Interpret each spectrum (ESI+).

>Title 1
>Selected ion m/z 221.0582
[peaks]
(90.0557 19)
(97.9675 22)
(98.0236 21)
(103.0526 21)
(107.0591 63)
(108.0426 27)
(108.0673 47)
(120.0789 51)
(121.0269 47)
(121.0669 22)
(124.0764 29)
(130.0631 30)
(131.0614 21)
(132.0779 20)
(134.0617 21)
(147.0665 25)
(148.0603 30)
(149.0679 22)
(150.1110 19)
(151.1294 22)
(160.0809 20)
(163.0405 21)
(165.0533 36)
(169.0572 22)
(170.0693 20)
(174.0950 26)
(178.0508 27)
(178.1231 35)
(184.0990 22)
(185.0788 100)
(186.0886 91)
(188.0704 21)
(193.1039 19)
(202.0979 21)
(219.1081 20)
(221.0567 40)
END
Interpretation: Best ion formula, uncertain: C10H10ClN4+. This scan alone may not settle the call. Some main peaks are unassigned, so the spectrum may be mixed. It comes off at 40 s.

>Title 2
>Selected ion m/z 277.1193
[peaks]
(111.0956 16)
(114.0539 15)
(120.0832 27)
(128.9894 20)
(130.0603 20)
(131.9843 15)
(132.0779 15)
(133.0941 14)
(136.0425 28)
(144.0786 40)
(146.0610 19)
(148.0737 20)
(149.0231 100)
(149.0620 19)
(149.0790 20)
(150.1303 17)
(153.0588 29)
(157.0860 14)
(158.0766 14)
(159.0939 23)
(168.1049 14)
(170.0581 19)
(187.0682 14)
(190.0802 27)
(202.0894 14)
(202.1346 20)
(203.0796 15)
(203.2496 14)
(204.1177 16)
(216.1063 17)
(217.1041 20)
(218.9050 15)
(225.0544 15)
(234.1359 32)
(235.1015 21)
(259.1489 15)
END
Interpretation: Best ion formula, uncertain: C14H17N2O4+. This scan alone may not settle the call. Some main peaks are unassigned, so the spectrum may be mixed. It comes off at 68 s.

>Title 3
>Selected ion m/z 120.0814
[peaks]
(58.9814 5)
(60.0502 8)
(77.0649 4)
(91.0526 11)
(91.0735 6)
(92.0588 6)
(93.0724 6)
(93.9990 5)
(94.0626 5)
(94.0761 7)
(102.0462 21) = C8H6+•
(103.0535 100) = C8H7+ (NH3 lost)
(104.0549 17)
(105.0589 6)
(107.0869 7)
(108.0414 5)
(110.0736 6)
(117.0524 7)
(117.0696 5)
(118.0620 12)
(118.0977 7)
(120.0803 4) = C8H10N+ (precursor)
END
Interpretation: Best ion formula, uncertain: C8H10N+. This scan alone may not settle the call. It comes off at 34 s.

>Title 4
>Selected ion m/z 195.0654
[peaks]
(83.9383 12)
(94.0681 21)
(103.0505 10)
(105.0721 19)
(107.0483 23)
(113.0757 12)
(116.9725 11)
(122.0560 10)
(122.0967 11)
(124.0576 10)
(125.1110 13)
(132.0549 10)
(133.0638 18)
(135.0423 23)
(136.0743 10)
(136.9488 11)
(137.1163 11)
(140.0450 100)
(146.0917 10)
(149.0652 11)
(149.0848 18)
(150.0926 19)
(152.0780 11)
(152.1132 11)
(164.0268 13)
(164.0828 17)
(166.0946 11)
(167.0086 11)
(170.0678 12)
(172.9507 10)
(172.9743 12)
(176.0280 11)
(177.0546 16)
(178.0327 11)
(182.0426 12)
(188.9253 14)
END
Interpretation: Best ion formula, uncertain: C10H11O4+. Some main peaks are unassigned, so the spectrum may be mixed. It comes off at 63 s.

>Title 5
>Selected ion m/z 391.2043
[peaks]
(116.0690 20)
(121.0667 24)
(130.0482 23)
(132.0988 26)
(136.0734 19)
(139.0480 21)
(150.0537 20) = C8H8NO2+
(150.0898 20)
(160.0745 20) = C10H10NO+
(170.0757 23)
(173.0894 21)
(195.1185 20)
(196.0567 19)
(196.1319 20) = C11H18NO2+
(198.1116 42) = C10H16NO3+
(210.1119 25) = C11H16NO3+
(212.1259 21)
(216.1015 18)
(216.1248 37)
(229.1334 19) = C14H17N2O+
(229.1528 24) = C11H21N2O3+
(230.1372 100) = C11H20NO4+
(231.1444 34)
(232.1462 24) = C15H20O2+•
(239.1030 19)
(255.1762 24)
(263.1752 24) = C15H23N2O2+
(307.1616 48)
(309.1817 33) = C16H25N2O4+ (CH6O4 lost)
(329.1751 26)
(339.1830 20)
(343.1689 21)
(355.1841 41) = C17H27N2O6+ (2 H2O lost)
(357.1998 28)
(372.1365 18)
(389.2108 18)
END
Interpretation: Ion C17H31N2O8+, likely [M+H]+ of C17H30N2O8; structure open. This scan alone may not settle the call. It comes off at 78 s.
Possible structures for C17H30N2O8 [M+H]+ (probability): CC(C)CC(NCC(=O)C(O)C(O)C(O)CO)C(=O)N1CCCC1C(=O)O (in silico), p=13%; not listed, p=87%

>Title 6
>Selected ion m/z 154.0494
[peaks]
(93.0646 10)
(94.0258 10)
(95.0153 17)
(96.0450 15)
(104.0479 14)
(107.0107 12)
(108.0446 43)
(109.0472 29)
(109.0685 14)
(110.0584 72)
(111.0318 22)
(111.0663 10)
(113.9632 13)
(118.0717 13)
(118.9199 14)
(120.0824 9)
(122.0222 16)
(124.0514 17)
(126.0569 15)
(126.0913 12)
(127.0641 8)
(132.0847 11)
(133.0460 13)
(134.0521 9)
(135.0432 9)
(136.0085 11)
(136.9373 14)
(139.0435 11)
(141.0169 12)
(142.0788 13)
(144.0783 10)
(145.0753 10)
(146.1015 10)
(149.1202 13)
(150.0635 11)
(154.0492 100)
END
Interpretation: Composition C7H8NO3+; not identified further. It comes off at 39 s.

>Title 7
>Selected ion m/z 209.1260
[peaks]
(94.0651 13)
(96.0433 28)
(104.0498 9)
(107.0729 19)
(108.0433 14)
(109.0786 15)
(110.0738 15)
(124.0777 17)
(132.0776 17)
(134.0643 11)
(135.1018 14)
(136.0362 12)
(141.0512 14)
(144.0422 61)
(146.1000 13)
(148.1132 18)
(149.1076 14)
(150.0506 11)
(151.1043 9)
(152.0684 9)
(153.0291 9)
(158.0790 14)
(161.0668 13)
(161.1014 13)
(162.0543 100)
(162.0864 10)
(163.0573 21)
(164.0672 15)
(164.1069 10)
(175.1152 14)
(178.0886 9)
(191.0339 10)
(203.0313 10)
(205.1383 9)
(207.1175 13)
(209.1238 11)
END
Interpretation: Losses from the precursor: C2H7N to 164.0672. Small ions: 135.1018 C6H15O3+. No formula scored well. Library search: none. It comes off at 50 s.

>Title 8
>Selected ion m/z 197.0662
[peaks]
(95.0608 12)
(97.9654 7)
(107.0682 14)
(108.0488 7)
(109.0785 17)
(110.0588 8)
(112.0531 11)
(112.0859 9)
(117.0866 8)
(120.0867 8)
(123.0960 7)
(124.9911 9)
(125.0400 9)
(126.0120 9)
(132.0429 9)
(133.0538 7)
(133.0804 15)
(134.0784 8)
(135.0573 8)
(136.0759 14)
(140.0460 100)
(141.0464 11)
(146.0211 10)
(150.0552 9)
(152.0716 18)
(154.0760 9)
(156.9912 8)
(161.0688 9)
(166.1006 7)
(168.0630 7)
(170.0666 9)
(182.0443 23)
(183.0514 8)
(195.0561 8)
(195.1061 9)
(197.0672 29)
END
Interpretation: Best ion formula, uncertain: C7H9N4O3+. It comes off at 50 s.

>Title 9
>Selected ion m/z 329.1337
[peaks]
(116.0717 22)
(118.0670 17)
(120.0790 18)
(132.0799 34) = C9H10N+
(144.0783 19)
(158.0950 16) = C11H12N+
(160.0745 23) = C10H10NO+
(172.0763 16)
(176.1142 14)
(178.0839 70)
(186.1254 27)
(187.0876 14)
(192.0631 16)
(194.0851 15)
(196.0970 100) = C10H14NO3+
(197.1258 21)
(202.0826 17)
(204.1009 17) = C12H14NO2+
(206.0785 27)
(213.1216 16) = C10H17N2O3+
(222.0753 19) = C11H12NO4+
(224.0910 32) = C11H14NO4+
(233.0914 34) = C12H13N2O3+ (C2H8O4 lost)
(236.0869 26)
(240.0833 29)
(240.1294 16)
(247.1075 40) = C13H15N2O3+ (CH6O4 lost)
(259.0016 14)
(265.1168 28) = C13H17N2O4+ (CH2O2 + H2O lost)
(271.1175 15) = C13H19O6+ (CH2N2O lost)
(275.0899 16)
(292.1264 15)
(293.1162 27)
(311.1250 30)
(311.1719 15)
(329.1289 21)
END
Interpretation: Ion C14H21N2O7+, likely [M+H]+ of C14H20N2O7; structure open. This scan alone may not settle the call. It comes off at 40 s.

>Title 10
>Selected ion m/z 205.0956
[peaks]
(91.0544 6) = C7H7+
(103.0546 6) = C8H7+
(106.0707 5)
(107.0698 5)
(115.0530 33) = C9H7+ (C2H6N2O2 lost)
(116.0563 5)
(117.0593 19)
(118.0647 92) = C8H8N+ (C3H5NO2 lost)
(119.0655 9)
(130.0661 17)
(132.0782 27)
(133.0701 6)
(141.0193 7)
(142.0318 5)
(142.0630 36)
(143.0724 38) = C10H9N+•
(144.0438 12) = C9H6NO+ (C2H7NO lost)
(144.0790 30)
(145.0804 8)
(146.0587 100) = C9H8NO+ (C2H5NO lost)
(146.0865 10)
(147.0625 21)
(148.0754 9) = C9H10NO+ (C2H3NO lost)
(149.1077 6) = C9H13N2+ (C2O2 lost)
(155.0606 6) = C10H7N2+ (CH6O2 lost)
(158.0793 8)
(159.0878 20)
(160.0355 6)
(160.0924 5)
(162.0545 15) = C9H8NO2+ (C2H5N lost)
(163.0299 5)
(165.1129 5)
(170.0604 14) = C11H8NO+ (H2O + NH3 lost)
(178.0493 9)
(188.0710 26) = C11H10NO2+ (NH3 lost)
(190.0863 5)
END
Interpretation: [M+H]+ of C11H12N2O2; best candidate, uncertain: Tryptophan, NC(Cc1c[nH]c2ccccc12)C(=O)O. Class: Indoles and derivatives. It comes off at 53 s.
Possible structures for C11H12N2O2 [M+H]+ (probability): Tryptophan, NC(Cc1c[nH]c2ccccc12)C(=O)O, p=70%; not listed, p=30%

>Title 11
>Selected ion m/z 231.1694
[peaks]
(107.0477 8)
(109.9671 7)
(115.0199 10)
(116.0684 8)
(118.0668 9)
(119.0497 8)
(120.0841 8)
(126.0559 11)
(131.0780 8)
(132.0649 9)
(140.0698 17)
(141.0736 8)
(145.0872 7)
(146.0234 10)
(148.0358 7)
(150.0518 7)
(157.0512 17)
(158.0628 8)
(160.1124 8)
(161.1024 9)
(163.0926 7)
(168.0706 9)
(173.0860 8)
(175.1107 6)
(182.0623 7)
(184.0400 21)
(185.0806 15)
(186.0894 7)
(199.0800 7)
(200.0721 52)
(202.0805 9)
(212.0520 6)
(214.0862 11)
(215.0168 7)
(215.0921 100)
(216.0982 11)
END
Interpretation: Best ion formula, uncertain: C11H23N2O3+. This scan alone may not settle the call. Some main peaks are unassigned, so the spectrum may be mixed. It comes off at 42 s.

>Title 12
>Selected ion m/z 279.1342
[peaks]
(91.0526 17)
(107.0515 19)
(114.0555 16) = C5H8NO2+
(116.0710 42) = C5H10NO2+
(117.0693 20) = C9H9+
(119.0480 46) = C8H7O+
(120.0796 28) = C8H10N+
(129.1018 16) = C6H13N2O+
(130.0513 17) = C8H6N2+•
(134.0581 21)
(136.0762 100) = C8H10NO+
(143.0294 19)
(144.0764 27)
(148.0727 23)
(149.0222 50) = C8H5O3+
(163.0375 24) = C9H7O3+
(163.0933 21)
(164.0713 27)
(165.0750 19)
(166.0723 18) = C8H10N2O2+•
(169.0889 20) = C12H11N+•
(172.0418 19)
(174.0872 16)
(175.0361 21)
(175.0842 21)
(181.1006 16)
(190.0446 20)
(191.0857 17)
(205.0985 16)
(221.0939 19)
(224.0782 20) = C10H12N2O4+•
(232.1353 19)
(233.1251 20)
(234.1240 21)
(234.1600 17)
(235.1218 17)
END
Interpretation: Ion C14H19N2O4+, likely [M+H]+ of C14H18N2O4; structure open. This scan alone may not settle the call. It comes off at 48 s.

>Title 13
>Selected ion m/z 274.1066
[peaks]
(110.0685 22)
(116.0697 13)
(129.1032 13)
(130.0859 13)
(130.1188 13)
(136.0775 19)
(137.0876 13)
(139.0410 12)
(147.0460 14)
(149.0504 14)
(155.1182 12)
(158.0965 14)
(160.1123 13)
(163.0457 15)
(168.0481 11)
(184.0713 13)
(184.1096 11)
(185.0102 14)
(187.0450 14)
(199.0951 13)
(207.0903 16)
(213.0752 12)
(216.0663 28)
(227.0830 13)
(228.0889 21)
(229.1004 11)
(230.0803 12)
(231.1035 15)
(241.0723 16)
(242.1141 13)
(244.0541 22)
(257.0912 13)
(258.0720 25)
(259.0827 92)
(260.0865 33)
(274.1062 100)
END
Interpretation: Best ion formula, uncertain: C15H16NO4+. Some main peaks are unassigned, so the spectrum may be mixed. It comes off at 50 s.

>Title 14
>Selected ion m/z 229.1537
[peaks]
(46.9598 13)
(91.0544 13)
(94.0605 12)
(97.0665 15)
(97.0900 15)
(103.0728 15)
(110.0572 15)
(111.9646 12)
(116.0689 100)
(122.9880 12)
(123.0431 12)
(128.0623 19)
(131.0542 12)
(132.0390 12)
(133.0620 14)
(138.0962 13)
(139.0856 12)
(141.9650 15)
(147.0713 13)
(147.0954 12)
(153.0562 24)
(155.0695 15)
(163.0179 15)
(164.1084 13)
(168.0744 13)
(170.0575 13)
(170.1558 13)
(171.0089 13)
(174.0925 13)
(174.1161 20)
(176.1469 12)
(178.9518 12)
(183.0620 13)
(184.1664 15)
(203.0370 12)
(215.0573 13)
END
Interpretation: Best ion formula, uncertain: C11H21N2O3+. This scan alone may not settle the call. Some main peaks are unassigned, so the spectrum may be mixed. It comes off at 79 s.

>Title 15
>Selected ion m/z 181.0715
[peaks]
(69.0666 9)
(86.8811 7)
(96.0533 10)
(97.0435 10)
(97.9683 13)
(104.0498 6)
(105.0715 7)
(107.0476 7)
(113.9614 17)
(115.8937 6)
(118.0607 6)
(119.0498 6)
(121.0776 9)
(123.0937 15)
(124.0497 100) = C5H6N3O+ (C2H3NO lost)
(125.0547 25)
(125.0777 10)
(126.0533 7)
(127.0595 8)
(128.9366 6)
(129.9890 9)
(130.0434 7)
(130.0632 8)
(131.9750 7)
(133.0223 8)
(133.0733 7)
(139.0855 6)
(141.9175 8)
(143.0683 7)
(144.0806 10)
(147.0929 8)
(152.0838 7)
(159.1002 7)
(168.0738 6)
(171.0062 9)
(181.0700 31) = C7H9N4O2+ (precursor)
END
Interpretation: [M+H]+ of C7H8N4O2; best candidate, uncertain: Theophylline, Cn1c(=O)c2[nH]cnc2n(C)c1=O. It comes off at 58 s.
Possible structures for C7H8N4O2 [M+H]+ (probability): Theophylline, Cn1c(=O)c2[nH]cnc2n(C)c1=O, p=58%; Cn1c2ncnc-2c(O)n(C)c1=O, p=11%; Paraxanthine, Cn1c(O)nc2ncn(C)c2c1=O, p=6%; not listed, p=25%

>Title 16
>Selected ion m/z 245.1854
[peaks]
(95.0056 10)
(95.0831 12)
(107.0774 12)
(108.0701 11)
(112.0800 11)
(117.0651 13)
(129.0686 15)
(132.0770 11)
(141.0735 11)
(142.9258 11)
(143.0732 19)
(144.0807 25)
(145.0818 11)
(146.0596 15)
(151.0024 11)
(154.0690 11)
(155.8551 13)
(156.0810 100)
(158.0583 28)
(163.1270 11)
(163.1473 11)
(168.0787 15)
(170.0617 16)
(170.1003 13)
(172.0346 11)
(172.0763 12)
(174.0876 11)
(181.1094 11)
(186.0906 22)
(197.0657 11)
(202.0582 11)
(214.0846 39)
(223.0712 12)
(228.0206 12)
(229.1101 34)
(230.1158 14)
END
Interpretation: Small ions: 163.1473 C12H19+, 117.0651 C4H9N2O2+. No formula scored well. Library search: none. It comes off at 100 s.

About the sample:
The study covers: Homo sapiens, Rattus norvegicus
Acquired on: maXis
Preparation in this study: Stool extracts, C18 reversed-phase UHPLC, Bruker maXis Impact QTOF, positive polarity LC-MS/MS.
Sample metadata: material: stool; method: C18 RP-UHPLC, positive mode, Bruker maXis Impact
Study: Global Stool Dataset - C18-LC-MS/MS Positive polarity
